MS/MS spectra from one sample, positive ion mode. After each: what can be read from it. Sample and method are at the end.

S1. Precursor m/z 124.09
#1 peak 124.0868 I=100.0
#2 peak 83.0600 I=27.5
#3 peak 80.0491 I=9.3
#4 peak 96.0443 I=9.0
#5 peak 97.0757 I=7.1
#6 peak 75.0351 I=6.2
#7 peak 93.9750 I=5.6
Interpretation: No formula scored well. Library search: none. It comes off at 768 s.

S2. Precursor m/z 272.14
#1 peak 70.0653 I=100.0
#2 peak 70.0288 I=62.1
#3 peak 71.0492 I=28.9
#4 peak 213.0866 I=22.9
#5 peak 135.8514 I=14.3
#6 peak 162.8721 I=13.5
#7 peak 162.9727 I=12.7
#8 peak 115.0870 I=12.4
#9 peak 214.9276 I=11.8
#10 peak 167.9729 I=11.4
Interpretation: Fragments with one fitting formula: 71.0492 C4H7O+, 70.0653 C4H8N+, 70.0288 C3H4NO+. Often a marker: 70.0653 (proline immonium); isomers are possible. No formula scored well. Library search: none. It comes off at 754 s.

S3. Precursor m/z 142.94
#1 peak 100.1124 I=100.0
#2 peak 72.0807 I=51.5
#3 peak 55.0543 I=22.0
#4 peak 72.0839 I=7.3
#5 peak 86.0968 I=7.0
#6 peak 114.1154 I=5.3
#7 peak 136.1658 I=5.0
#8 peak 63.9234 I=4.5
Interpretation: No formula scored well. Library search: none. It comes off at 853 s.

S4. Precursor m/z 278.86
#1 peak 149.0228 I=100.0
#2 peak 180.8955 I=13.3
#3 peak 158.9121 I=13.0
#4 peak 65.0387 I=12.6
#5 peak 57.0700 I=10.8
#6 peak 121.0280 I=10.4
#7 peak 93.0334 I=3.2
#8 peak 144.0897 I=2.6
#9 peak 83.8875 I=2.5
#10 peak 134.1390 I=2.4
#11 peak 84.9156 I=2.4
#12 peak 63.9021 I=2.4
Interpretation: Fragments with one fitting formula: 65.0387 C5H5+, 57.0700 C4H9+. No formula scored well. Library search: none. It comes off at 870 s.

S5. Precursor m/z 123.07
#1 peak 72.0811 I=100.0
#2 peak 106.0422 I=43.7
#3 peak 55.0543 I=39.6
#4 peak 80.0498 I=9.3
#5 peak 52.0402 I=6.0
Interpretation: Fragments with one fitting formula: 80.0498 C5H6N+, 72.0811 C4H10N+. No formula scored well. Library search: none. It comes off at 751 s.

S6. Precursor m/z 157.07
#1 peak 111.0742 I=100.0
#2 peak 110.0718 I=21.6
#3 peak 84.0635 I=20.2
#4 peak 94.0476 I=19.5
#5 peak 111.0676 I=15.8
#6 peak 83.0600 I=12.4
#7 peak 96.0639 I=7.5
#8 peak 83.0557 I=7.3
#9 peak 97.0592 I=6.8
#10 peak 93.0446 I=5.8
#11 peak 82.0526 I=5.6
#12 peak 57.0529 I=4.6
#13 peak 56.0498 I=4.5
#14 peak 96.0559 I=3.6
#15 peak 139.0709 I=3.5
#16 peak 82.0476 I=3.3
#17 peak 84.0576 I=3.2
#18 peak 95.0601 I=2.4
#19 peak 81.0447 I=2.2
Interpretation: Fragments with one fitting formula: 83.0600 C4H7N2+. No formula scored well. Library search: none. It comes off at 720 s.

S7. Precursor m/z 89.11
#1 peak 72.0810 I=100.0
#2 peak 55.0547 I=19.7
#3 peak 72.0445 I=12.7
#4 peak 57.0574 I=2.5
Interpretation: No formula scored well. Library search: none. It comes off at 888 s.

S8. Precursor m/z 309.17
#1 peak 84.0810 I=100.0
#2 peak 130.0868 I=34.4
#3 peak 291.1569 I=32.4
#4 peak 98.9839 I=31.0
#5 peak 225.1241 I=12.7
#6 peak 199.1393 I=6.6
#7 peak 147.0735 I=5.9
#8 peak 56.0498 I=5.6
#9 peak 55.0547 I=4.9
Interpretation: Fragments with one fitting formula: 130.0868 C6H12NO2+, 84.0810 C5H10N+, 56.0498 C3H6N+. Often a marker: 84.0810 (lysine or pipecolate immonium); isomers are possible. No formula scored well. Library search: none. It comes off at 844 s.

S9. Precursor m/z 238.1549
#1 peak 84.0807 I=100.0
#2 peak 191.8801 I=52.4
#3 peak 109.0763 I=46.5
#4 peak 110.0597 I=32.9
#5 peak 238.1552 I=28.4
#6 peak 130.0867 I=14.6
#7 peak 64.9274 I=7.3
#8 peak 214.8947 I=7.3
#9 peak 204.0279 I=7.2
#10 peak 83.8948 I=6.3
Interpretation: Fragments with one fitting formula: 130.0867 C6H12NO2+, 110.0597 C6H8NO+, 109.0763 C6H9N2+, 84.0807 C5H10N+. Often a marker: 84.0807 (lysine or pipecolate immonium); isomers are possible. No formula scored well. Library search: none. It comes off at 824 s.

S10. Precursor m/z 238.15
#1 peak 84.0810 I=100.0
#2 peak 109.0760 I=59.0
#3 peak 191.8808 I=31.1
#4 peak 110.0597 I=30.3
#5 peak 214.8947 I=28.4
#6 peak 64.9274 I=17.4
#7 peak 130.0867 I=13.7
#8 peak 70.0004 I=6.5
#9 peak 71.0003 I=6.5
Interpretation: No formula scored well. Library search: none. It comes off at 840 s.

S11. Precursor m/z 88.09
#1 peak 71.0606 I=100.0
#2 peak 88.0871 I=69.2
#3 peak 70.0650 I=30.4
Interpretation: No formula scored well. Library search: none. It comes off at 727 s.

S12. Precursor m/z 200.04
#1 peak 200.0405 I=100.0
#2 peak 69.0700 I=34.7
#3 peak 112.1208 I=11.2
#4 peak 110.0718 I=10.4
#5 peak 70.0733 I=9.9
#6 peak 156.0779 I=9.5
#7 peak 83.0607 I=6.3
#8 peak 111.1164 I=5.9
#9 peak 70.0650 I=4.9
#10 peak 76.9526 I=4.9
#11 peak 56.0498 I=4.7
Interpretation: No formula scored well. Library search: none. It comes off at 724 s.

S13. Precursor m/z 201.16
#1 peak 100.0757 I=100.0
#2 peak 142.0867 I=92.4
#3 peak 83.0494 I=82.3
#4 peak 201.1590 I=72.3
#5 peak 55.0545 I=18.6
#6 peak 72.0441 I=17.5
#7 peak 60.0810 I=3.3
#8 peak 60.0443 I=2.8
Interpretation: Fragments with one fitting formula: 142.0867 C7H12NO2+, 100.0757 C5H10NO+, 83.0494 C5H7O+, 72.0441 C3H6NO+, 55.0545 C4H7+. No formula scored well. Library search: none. It comes off at 792 s.

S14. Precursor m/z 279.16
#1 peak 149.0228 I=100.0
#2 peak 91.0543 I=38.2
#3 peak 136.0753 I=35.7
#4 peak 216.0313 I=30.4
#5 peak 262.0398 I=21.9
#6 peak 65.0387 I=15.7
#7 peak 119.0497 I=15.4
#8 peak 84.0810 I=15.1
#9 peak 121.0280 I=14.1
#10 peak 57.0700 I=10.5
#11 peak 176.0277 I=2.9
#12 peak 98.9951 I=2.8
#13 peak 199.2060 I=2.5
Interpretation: Fragments with one fitting formula: 121.0280 C7H5O2+, 91.0543 C7H7+, 84.0810 C5H10N+, 65.0387 C5H5+, 57.0700 C4H9+. Often a marker: 91.0543 (benzyl or tropylium), 84.0810 (lysine or pipecolate immonium); isomers are possible. No formula scored well. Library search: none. It comes off at 805 s.

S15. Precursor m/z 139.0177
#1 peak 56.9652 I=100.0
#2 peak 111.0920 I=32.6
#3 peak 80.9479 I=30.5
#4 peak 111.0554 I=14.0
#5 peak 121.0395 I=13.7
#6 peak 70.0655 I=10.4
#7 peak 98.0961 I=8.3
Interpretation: Reads as inorganic or metal-containing ion. Estimated probability 0.80. It comes off at 748 s.

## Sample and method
Organism: Homo sapiens
MS platform: Q Exactive
Study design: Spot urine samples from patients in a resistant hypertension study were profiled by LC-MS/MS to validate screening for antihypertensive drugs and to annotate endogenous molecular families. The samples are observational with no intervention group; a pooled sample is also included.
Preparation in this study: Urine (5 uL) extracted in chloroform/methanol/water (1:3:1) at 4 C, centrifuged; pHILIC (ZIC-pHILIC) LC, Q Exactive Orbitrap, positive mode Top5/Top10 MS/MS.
Sample metadata: smoking: NonSmoker; method: pHILIC, Q Exactive, positive mode MS/MS; extract: chloroform/methanol/water (1:3:1); clinical group: resistant hypertension patients; material: urine
Dataset: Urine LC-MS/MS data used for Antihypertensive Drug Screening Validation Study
